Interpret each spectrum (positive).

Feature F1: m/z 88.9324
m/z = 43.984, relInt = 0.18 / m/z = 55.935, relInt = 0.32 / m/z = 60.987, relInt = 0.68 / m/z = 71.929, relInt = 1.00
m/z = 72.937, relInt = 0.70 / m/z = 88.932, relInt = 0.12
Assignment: Likely inorganic or metal-containing ion.

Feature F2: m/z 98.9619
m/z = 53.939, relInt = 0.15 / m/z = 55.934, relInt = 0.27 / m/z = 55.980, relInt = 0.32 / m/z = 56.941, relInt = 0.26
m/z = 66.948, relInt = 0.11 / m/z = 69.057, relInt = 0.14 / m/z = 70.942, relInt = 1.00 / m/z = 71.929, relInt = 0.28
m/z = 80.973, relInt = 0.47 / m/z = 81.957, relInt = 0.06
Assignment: Likely inorganic or metal-containing ion.

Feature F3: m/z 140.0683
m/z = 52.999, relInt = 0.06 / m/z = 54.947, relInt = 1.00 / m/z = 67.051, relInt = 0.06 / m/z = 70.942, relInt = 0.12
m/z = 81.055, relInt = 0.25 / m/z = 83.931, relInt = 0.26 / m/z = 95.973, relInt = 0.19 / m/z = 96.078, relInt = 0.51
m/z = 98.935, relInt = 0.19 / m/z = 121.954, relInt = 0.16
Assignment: Best ion formula, uncertain: C5H11NNaO2+. The call may need more than this one scan. Some main peaks are unassigned, so the spectrum may be mixed.

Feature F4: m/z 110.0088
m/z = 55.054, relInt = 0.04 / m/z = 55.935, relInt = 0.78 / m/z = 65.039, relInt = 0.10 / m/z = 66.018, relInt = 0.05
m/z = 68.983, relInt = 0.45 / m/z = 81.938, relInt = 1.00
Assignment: Likely inorganic or metal-containing ion.

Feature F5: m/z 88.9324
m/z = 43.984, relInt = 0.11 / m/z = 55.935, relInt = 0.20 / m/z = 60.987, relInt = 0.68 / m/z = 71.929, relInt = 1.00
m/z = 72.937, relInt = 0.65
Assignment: Likely inorganic or metal-containing ion.

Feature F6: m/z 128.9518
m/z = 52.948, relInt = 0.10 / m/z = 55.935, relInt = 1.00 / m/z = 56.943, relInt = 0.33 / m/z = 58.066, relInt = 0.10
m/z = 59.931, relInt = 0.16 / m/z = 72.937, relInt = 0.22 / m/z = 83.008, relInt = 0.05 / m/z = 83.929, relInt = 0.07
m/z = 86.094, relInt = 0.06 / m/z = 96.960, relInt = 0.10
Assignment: Likely inorganic or metal-containing ion.

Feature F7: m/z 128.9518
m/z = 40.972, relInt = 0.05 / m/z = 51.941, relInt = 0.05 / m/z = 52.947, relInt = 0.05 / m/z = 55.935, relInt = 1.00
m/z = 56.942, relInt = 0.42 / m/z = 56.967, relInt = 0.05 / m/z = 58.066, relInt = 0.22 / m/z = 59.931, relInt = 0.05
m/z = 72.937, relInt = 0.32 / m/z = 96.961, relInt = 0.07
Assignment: Likely inorganic or metal-containing ion.

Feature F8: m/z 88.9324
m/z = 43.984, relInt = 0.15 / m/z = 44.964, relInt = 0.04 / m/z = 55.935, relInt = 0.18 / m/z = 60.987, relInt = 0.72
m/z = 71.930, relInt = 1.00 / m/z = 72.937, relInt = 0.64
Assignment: Likely inorganic or metal-containing ion.

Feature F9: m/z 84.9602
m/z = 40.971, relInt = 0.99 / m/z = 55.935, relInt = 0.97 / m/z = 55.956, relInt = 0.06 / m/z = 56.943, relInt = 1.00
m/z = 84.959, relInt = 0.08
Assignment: Likely inorganic or metal-containing ion.

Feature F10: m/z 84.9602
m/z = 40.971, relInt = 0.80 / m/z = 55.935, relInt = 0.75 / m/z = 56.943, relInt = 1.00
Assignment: Likely inorganic or metal-containing ion.

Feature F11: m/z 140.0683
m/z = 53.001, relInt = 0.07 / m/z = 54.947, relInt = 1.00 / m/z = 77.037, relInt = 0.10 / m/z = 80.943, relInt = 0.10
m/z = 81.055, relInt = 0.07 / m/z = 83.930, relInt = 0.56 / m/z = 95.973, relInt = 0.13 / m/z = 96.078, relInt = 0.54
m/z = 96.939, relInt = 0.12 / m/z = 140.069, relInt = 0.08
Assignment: Best ion formula, uncertain: C5H11NNaO2+. The call may need more than this one scan. Some main peaks are unassigned, so the spectrum may be mixed.

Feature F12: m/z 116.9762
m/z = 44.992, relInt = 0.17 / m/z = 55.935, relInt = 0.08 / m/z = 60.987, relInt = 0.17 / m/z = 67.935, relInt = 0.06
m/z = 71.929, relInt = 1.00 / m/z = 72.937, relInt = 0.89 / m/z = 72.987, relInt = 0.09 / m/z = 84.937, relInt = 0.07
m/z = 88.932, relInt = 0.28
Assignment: Likely inorganic or metal-containing ion.

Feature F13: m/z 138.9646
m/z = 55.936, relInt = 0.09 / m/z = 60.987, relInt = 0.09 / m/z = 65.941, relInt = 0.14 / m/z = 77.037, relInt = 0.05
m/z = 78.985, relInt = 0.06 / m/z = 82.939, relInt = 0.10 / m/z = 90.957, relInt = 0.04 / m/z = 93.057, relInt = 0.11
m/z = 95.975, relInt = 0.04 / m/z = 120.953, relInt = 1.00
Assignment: Likely inorganic or metal-containing ion.

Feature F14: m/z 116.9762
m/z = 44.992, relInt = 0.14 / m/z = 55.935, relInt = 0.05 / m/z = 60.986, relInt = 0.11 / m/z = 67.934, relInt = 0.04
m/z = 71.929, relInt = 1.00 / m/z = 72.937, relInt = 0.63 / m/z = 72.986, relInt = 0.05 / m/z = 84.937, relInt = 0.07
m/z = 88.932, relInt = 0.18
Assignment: Likely inorganic or metal-containing ion.

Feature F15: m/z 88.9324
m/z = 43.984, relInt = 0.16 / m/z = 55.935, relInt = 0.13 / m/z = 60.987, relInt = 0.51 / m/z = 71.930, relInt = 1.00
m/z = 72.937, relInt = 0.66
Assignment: Likely inorganic or metal-containing ion.

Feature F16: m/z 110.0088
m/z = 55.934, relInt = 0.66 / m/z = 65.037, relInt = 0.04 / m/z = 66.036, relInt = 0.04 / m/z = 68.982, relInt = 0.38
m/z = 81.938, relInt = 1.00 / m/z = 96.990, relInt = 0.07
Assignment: Likely inorganic or metal-containing ion.

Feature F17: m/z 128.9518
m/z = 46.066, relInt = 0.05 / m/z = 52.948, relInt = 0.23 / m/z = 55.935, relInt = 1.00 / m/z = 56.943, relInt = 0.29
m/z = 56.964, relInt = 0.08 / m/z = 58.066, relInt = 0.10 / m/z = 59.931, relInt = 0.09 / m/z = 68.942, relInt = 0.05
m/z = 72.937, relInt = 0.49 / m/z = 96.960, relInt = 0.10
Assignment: Likely inorganic or metal-containing ion.

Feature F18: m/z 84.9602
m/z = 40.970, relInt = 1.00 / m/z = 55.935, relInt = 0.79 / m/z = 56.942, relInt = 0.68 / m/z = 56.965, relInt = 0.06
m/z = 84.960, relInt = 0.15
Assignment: Likely inorganic or metal-containing ion.

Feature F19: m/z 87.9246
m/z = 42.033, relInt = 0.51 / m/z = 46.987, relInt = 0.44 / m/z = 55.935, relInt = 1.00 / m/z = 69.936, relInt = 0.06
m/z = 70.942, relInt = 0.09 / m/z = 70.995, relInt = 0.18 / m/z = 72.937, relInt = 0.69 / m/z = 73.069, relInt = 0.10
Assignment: Likely inorganic or metal-containing ion.

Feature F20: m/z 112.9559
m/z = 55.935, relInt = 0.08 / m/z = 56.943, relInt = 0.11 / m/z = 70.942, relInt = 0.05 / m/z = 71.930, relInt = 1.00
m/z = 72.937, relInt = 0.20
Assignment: Likely inorganic or metal-containing ion.

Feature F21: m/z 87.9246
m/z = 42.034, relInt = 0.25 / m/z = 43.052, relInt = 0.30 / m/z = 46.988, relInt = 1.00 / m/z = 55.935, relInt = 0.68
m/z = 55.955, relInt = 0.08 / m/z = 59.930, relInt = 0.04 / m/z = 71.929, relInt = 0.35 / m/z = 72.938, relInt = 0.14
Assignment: Likely inorganic or metal-containing ion.

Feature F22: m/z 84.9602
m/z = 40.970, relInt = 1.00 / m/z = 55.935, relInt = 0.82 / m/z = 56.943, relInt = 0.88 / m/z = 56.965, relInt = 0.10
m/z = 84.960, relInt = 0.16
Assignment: Likely inorganic or metal-containing ion.

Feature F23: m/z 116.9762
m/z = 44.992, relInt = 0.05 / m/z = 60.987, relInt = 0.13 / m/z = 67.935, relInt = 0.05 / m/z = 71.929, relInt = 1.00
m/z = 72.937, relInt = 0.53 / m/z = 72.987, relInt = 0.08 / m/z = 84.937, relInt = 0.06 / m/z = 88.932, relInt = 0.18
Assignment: Likely inorganic or metal-containing ion.

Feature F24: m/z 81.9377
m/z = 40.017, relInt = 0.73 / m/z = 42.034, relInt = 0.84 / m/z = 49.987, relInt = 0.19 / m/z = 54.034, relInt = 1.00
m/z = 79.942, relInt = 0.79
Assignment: Formula: undetermined. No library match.

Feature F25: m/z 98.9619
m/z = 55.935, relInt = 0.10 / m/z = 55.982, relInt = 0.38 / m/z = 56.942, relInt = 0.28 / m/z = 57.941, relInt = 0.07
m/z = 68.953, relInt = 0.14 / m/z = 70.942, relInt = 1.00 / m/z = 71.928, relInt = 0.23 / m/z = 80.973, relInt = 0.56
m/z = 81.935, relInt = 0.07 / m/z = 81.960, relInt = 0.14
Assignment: Likely inorganic or metal-containing ion.

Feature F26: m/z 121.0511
m/z = 52.019, relInt = 0.04, annotation = C3H2N+ / m/z = 60.987, relInt = 0.09 / m/z = 67.029, relInt = 0.17, annotation = C3H3N2+ / m/z = 79.943, relInt = 0.04
m/z = 94.040, relInt = 0.71, annotation = C4H4N3+ / m/z = 121.051, relInt = 1.00, annotation = C5H5N4+ (precursor)
Assignment: [M+H]+ of C5H4N4, probably Purine, c1ncc2nc[nH]c2n1. Class: Diazines.
Chance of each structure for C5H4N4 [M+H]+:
- Purine, c1ncc2nc[nH]c2n1 (0.80)
- 4-aminopyrimidine-5-carbonitrile, N#Cc1cncnc1N (0.04)
- 1H-pyrrolo[2,3-d]imidazol-5-imine, N=C1C=c2[nH]cnc2=N1 (0.03)
- none of these (0.13)

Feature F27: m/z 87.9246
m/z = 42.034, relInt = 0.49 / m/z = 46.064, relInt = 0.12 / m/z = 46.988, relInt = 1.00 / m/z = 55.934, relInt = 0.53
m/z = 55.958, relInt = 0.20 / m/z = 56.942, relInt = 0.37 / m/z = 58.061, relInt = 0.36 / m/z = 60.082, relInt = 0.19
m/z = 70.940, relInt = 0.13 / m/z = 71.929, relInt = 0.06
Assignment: Likely inorganic or metal-containing ion.

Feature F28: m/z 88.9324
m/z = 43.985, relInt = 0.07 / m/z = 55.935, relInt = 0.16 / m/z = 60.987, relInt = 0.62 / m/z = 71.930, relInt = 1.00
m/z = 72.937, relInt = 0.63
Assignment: Likely inorganic or metal-containing ion.

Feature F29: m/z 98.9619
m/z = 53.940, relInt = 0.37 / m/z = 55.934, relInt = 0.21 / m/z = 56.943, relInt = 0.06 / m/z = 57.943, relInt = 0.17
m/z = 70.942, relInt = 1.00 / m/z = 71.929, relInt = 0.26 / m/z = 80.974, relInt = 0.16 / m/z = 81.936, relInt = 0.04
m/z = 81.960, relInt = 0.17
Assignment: Likely inorganic or metal-containing ion.

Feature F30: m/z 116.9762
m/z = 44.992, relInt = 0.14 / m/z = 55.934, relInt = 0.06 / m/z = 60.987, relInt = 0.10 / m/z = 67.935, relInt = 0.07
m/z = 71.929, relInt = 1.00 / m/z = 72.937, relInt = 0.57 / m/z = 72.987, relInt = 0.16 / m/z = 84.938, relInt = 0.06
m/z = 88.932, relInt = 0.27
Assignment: Likely inorganic or metal-containing ion.

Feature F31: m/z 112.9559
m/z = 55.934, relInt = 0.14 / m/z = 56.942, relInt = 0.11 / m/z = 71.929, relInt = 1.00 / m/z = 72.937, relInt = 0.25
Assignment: Likely inorganic or metal-containing ion.

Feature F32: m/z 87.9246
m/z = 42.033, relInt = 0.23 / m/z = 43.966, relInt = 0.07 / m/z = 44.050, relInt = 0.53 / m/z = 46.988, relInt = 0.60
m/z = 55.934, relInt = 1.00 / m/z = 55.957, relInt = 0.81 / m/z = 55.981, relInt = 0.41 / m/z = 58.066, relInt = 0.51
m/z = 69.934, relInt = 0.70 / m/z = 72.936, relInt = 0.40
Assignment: Likely inorganic or metal-containing ion.

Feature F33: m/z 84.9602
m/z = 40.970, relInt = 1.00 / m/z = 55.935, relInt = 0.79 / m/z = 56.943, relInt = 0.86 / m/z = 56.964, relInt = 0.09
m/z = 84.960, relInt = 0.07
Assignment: Likely inorganic or metal-containing ion.

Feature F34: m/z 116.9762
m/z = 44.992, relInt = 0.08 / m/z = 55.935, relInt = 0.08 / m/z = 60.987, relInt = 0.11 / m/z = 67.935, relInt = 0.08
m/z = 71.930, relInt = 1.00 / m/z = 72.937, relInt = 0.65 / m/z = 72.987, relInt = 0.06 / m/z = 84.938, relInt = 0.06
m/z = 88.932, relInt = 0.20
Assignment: Likely inorganic or metal-containing ion.

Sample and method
Organism or sample type: Homo sapiens
Mass spectrometer: 6545 Q-TOF LC/MS
Dose: 40 uL injection
Title: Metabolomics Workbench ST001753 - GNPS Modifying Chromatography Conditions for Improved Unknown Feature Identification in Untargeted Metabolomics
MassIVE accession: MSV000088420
